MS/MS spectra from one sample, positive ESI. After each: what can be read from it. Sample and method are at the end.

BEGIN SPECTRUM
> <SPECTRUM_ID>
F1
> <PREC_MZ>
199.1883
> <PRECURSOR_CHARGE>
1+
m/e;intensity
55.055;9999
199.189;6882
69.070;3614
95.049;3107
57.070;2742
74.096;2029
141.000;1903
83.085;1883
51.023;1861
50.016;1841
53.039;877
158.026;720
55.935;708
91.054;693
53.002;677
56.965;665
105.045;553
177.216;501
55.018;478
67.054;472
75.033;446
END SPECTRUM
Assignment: C12H24NO+; most likely C12H23NO as [M+H]+. No structure assigned. The selected precursor is its M+1 isotope peak. Confidence 0.92. It comes off at 12.3 min.

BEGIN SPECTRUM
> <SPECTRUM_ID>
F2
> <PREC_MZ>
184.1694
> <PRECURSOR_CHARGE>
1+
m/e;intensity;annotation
184.170;9999;precursor
55.055;2424;C4H7+
69.070;2064;C5H9+
57.935;1766;
56.965;1215;
57.070;1164;C4H9+
86.096;1047;C5H12N+
98.984;871;
84.960;830;
53.002;767;C3HO+
137.971;738;
116.972;684;
55.935;679;
71.073;545;
91.921;426;
72.937;335;
83.085;330;C6H11+
55.018;312;C3H3O+
60.081;283;C3H10N+
81.070;272;C6H9+
50.015;265;C4H2+•
105.034;253;
91.927;249;
131.974;238;
71.952;234;
51.023;226;C4H3+
93.956;224;
75.945;206;
67.054;199;C5H7+
102.970;195;
56.942;182;
53.039;179;C4H5+
125.000;173;
56.050;164;C3H6N+
155.981;163;
111.080;160;C7H11O+
END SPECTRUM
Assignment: Tentative composition C11H22NO+. Confidence 0.71. It comes off at 12.6 min.

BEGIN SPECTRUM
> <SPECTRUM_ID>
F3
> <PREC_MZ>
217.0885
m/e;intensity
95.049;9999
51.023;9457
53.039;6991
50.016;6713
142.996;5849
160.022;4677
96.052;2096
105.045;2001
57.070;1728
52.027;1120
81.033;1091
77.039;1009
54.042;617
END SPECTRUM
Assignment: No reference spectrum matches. Candidate ion formulas, none certain: C10H17O3S+ (61% of fragment height). By mass alone: 95.049 C6H7O+, 81.033 C5H5O+, 57.070 C4H9+, 53.039 C4H5+, 51.023 C4H3+. It comes off at 12.3 min.

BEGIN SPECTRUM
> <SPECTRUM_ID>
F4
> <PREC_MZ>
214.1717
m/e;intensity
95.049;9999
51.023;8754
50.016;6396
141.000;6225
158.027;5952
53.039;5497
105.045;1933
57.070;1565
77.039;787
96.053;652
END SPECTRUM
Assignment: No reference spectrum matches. No confident formula. It comes off at 12.3 min.

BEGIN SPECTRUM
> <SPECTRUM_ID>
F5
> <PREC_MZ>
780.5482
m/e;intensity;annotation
86.096;9999;C5H12N+
184.073;9579;C5H15NO4P+
125.000;3679;C2H6O4P+
71.073;3425;
67.054;3188;C5H7+
780.547;3034;precursor
146.982;2595;
81.070;2101;C6H9+
95.086;1573;C7H11+
55.055;1401;C4H7+
60.081;818;C3H10N+
91.921;754;
91.926;754;
597.487;749;
57.070;715;C4H9+
93.070;633;C7H9+
79.054;535;C6H7+
69.070;512;C5H9+
460.300;476;
721.477;453;
228.841;435;
56.050;431;C3H6N+
776.772;406;
315.231;403;C21H31O2+
END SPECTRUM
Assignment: A weak lead: PC 36:5, C44H78NO8P, [M+H]+. Confidence 0.67. It comes off at 12.4 min.

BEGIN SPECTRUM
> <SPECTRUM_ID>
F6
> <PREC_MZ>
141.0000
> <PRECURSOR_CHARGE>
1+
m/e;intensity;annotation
95.049;9999;
51.023;7323;C4H3+
53.039;5644;C4H5+
50.016;4621;C4H2+•
77.039;1701;C6H5+
105.044;1468;
57.935;1415;
72.937;1208;
59.931;1193;
55.935;1082;
65.002;818;C4HO+
90.948;756;
96.052;674;
53.003;431;C3HO+
END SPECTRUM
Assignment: The ion is C6H5O2S+. Likely class: Benzene and substituted derivatives. Confidence 1.00. It comes off at 12.4 min.

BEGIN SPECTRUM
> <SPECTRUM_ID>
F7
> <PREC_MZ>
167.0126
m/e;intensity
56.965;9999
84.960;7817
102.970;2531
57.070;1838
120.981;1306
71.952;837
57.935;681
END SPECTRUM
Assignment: Likely inorganic or metal-containing ion. Confidence 0.80. It comes off at 12.5 min.

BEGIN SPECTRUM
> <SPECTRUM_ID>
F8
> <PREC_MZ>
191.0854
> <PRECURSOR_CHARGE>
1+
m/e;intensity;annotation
191.086;9999;precursor
189.070;3518;
63.023;1783;C5H3+
165.070;1575;C13H9+
50.015;826;C4H2+•
51.023;640;C4H3+
62.015;604;
87.023;566;
91.924;417;
178.909;365;
101.038;350;
75.106;324;
83.039;296;
END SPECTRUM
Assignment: Tentative composition C15H11+. Confidence 0.80. It comes off at 12.5 min.

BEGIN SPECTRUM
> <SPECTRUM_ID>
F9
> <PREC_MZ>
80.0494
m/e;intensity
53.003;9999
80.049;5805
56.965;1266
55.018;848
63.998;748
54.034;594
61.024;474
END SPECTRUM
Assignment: Tentative composition C5H6N+. This spectrum alone may not be enough to confirm it. Some main peaks are unassigned, so the spectrum may be mixed. It comes off at 12.5 min.

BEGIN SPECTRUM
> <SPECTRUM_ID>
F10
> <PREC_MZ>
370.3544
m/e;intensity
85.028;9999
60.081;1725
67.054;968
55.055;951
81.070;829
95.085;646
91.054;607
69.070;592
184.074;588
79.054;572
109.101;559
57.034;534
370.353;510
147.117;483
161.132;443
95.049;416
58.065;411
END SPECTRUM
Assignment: The ion is C27H45+. The selected precursor is its M+1 isotope peak. It comes off at 12.4 min.

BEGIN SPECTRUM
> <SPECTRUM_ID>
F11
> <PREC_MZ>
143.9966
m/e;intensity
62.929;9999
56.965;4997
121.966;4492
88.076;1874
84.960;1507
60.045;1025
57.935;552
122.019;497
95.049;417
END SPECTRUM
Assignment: Likely inorganic or metal-containing ion. Confidence 0.80. It comes off at 12.4 min.

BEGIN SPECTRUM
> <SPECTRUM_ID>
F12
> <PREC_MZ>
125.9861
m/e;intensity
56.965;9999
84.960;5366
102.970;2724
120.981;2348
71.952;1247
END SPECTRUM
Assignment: Likely inorganic or metal-containing ion. Confidence 0.80. It comes off at 12.5 min.

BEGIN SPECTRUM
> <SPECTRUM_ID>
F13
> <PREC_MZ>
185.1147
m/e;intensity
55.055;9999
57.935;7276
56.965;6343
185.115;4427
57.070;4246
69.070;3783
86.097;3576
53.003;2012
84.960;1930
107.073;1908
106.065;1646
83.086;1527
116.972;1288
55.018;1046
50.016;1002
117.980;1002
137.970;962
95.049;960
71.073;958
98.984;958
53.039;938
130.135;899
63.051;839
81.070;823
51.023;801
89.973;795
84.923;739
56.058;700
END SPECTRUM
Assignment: Tentative composition C13H14N+. The selected precursor is its M+1 isotope peak. It comes off at 12.3 min.

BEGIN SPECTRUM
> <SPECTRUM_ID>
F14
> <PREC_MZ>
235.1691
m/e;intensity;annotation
235.169;9999;precursor
57.070;9389;C4H9+ (*C(C)(C)C)
179.107;466;C11H15O2+ (*c1cc(C=O)cc(C(C)(C)C)c1O)
231.271;399;
END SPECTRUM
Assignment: [M+H]+ of C15H22O2, probably 3,5-Ditert-butyl-4-hydroxybenzaldehyde, CC(C)(C)c1cc(C=O)cc(C(C)(C)C)c1O. Confidence 0.83. It comes off at 12.5 min.
Chance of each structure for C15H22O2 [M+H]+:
- 3,5-Ditert-butyl-4-hydroxybenzaldehyde, CC(C)(C)c1cc(C=O)cc(C(C)(C)C)c1O: 0.83
- 3,5-Di-tert-butylsalicylaldehyde, CC(C)(C)c1cc(C=O)c(O)c(C(C)(C)C)c1: 0.06
- none of these: 0.11

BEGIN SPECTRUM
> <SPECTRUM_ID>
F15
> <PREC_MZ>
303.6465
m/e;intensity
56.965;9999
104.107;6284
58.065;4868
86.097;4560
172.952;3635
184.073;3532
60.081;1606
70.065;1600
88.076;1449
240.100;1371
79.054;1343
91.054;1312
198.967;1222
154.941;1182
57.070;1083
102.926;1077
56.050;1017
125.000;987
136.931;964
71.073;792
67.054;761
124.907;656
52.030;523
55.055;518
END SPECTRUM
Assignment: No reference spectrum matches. No confident formula. By mass alone: 91.054 C7H7+, 88.076 C4H10NO+, 86.097 C5H12N+, 79.054 C6H7+, 70.065 C4H8N+, 67.054 C5H7+, 60.081 C3H10N+, 58.065 C3H8N+, 57.070 C4H9+, 56.050 C3H6N+, 55.055 C4H7+. It comes off at 12.6 min.

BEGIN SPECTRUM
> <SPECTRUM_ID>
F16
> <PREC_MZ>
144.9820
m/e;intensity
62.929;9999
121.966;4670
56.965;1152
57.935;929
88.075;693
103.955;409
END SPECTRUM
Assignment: Likely inorganic or metal-containing ion. Confidence 0.80. It comes off at 12.5 min.

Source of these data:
Sample origin: Homo sapiens
Acquired on: Q Exactive
This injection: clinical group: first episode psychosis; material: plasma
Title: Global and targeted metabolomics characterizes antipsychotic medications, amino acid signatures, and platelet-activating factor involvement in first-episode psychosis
